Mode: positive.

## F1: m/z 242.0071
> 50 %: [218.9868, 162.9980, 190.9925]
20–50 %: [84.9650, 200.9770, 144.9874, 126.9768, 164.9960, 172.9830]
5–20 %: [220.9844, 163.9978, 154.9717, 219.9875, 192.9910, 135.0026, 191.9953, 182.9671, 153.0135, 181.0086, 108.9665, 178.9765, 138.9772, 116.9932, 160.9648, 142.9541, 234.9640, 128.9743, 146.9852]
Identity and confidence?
Reads as inorganic or metal-containing ion. Estimated probability 0.80. RT = 19 s

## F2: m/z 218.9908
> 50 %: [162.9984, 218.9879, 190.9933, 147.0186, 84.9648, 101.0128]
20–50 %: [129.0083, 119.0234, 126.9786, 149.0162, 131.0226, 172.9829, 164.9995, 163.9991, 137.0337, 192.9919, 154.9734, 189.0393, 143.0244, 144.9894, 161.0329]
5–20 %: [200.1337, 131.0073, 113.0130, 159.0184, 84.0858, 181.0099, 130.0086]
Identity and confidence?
Losses from the precursor: CH2O2 + H2O to 154.9734, C2H2O3 to 144.9894. No formula scored well. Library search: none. RT = 21 s

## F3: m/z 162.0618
> 50 %: [116.0540 [C5H10NS+ (CH2O2 lost)], 89.0440, 162.0589 [precursor]]
20–50 %: [134.0650 [C5H12NOS+ (CO lost)], 107.0543 [C4H11OS+ (C2HNO lost)], 144.0526, 133.0570, 106.0693 [C4H12NS+ (C2O2 lost)]]
5–20 %: [104.0547 [C4H10NS+ (C2H2O2 lost)], 79.0591, 95.0547, 105.0487, 117.0585, 117.0386 [C5H9OS+ (CH3NO lost)], 103.0482, 132.0510, 90.9521, 91.0594 [C4H11S+ (C2HNO2 lost)], 109.0276, 85.0942, 118.0673]
≤ 5 %: [135.0679, 100.0254, 159.0385, 156.9799]
What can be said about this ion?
Ion C6H12NO2S+, likely [M+H]+ of C6H11NO2S; structure open. Estimated probability 0.85. RT = 40 s

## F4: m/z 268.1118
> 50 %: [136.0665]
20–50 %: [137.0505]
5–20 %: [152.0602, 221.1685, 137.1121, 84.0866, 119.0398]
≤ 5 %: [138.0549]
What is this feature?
Candidate ion formulas, none certain: C12H18N3O2S+, score 0.14. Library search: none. RT = 43 s

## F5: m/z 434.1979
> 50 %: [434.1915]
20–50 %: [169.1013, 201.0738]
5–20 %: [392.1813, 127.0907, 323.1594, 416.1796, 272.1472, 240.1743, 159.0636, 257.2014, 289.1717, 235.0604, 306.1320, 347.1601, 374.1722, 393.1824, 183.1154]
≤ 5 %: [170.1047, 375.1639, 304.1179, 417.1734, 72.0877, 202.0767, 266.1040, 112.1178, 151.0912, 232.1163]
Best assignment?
Losses from the precursor: NH3 to 417.1734, C6H10O5 to 272.1472. Candidate ion formulas, none certain: C21H28N3O7+, score 0.10. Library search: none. RT = 65 s

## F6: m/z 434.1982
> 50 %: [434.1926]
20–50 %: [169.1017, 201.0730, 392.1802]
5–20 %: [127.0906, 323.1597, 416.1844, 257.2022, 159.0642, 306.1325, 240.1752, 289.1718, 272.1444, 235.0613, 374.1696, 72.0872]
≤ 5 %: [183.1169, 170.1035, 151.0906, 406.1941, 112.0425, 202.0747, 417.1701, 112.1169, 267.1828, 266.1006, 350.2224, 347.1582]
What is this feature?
Losses from the precursor: NH3 to 417.1701, C6H10O5 to 272.1444. No formula scored well. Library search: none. RT = 66 s

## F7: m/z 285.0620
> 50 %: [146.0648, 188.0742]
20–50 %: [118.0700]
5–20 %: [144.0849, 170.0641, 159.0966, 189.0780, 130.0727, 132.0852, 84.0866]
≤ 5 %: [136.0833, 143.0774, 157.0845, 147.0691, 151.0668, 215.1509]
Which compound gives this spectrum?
Ion formula probably C11H14N2O5P+. This scan alone may not settle the call. Some main peaks are unassigned, so the spectrum may be mixed. RT = 85 s

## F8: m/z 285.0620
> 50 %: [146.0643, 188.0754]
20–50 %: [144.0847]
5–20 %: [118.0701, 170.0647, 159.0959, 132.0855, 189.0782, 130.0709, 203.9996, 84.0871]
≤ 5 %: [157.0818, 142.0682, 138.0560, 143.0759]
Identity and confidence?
Ion formula probably C11H14N2O5P+. This scan alone may not settle the call. Some main peaks are unassigned, so the spectrum may be mixed. RT = 88 s

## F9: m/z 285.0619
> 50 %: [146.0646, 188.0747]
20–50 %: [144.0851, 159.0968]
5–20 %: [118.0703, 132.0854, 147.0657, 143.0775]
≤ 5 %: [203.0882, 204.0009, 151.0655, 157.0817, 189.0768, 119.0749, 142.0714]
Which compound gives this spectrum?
Ion formula probably C11H14N2O5P+. This scan alone may not settle the call. Some main peaks are unassigned, so the spectrum may be mixed. RT = 93 s

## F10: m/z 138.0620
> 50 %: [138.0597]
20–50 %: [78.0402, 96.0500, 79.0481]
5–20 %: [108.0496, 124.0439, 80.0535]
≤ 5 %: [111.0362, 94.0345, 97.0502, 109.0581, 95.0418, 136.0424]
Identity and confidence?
Losses from the precursor: C2H4O2 to 78.0402. No formula scored well. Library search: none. RT = 155 s

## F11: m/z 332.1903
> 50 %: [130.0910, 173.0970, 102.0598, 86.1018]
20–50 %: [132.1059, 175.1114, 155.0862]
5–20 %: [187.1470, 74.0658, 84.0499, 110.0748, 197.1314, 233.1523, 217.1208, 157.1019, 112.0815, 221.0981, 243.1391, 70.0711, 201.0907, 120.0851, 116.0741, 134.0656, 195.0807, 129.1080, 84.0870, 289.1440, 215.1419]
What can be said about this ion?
Ion formula probably C19H26NO4+. This scan alone may not settle the call. Some main peaks are unassigned, so the spectrum may be mixed. RT = 162 s

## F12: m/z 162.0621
> 50 %: [116.0544 [C5H10NS+ (CH2O2 lost)], 144.0498 [C6H10NOS+ (H2O lost)]]
20–50 %: [162.0595 [precursor], 134.0646 [C5H12NOS+ (CO lost)], 89.0441]
5–20 %: [107.0546 [C4H11OS+ (C2HNO lost)], 117.0595, 133.0573, 145.0532, 106.0698 [C4H12NS+ (C2O2 lost)]]
≤ 5 %: [105.0498, 91.0596 [C4H11S+ (C2HNO2 lost)], 90.0457, 79.0605]
What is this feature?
Ion C6H12NO2S+, likely [M+H]+ of C6H11NO2S; structure open. Estimated probability 0.83. RT = 170 s

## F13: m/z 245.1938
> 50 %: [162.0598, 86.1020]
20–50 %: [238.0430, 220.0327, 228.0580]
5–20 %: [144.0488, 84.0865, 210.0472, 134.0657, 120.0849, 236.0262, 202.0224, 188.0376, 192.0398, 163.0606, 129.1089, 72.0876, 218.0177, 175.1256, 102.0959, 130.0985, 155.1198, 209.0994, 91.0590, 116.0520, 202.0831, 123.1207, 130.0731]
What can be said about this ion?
No formula scored well. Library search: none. RT = 175 s

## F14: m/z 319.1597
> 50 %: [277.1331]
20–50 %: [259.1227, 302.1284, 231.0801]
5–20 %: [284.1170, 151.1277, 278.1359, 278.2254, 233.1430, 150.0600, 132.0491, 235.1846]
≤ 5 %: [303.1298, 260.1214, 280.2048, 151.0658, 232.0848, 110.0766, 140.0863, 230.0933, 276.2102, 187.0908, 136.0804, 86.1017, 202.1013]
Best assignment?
Reads as metal adduct ion. Estimated probability 0.55. RT = 178 s

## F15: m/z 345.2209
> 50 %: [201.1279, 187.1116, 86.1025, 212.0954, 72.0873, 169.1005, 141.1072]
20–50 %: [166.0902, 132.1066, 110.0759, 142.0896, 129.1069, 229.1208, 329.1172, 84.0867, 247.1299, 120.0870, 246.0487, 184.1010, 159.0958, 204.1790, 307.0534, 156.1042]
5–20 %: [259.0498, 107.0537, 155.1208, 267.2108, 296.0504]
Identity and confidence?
Fragments with one fitting formula: 156.1042 C8H14NO2+. No formula scored well. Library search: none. RT = 188 s

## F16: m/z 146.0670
> 50 %: [128.0542 [C6H10NS+ (H2O lost)]]
20–50 %: [146.0647 [precursor], 129.0509]
5–20 %: [91.0596 [C4H11S+ (C2HNO lost)], 117.0616, 105.0496, 118.0696 [C5H12NS+ (CO lost)]]
≤ 5 %: [101.0437, 130.0472, 95.0539]
Best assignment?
Ion C6H12NOS+, likely [M+H]+ of C6H11NOS; structure open. Estimated probability 0.88. RT = 191 s

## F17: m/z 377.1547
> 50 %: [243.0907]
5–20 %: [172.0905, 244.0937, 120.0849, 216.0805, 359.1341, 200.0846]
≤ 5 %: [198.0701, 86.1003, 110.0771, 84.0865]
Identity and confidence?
Candidate ion formulas, none certain: C19H25N2O4S+, score 0.40. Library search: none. RT = 196 s

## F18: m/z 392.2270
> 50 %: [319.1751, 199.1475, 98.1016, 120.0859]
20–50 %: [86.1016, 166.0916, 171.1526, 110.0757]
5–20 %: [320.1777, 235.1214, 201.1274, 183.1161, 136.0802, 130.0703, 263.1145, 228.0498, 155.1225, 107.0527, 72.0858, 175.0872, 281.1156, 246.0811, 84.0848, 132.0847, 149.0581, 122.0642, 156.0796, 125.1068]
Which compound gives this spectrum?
No formula scored well. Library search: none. RT = 214 s

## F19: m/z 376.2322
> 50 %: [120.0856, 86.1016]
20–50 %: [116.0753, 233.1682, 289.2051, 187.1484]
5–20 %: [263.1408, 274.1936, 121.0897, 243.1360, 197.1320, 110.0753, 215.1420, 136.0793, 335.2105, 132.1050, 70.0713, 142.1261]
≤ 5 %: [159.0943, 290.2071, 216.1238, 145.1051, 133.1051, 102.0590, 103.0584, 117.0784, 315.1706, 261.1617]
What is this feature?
Ion formula probably C18H34NO7+. This spectrum alone may not be enough to confirm it. RT = 214 s

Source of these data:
Source: Mus musculus
MS platform: impact
Extract: 50% methanol
Method: LC-MS C18 positive ESI, maXis Impact
Latitude and longitude as deposited: 32.84 N, 117.26 W
Infection phase: post
Material: feces
Health: Chagas disease (infected)
Time: day 10 post-infection
Treatment: Trypanosoma cruzi infection (CL+Luc)
Repository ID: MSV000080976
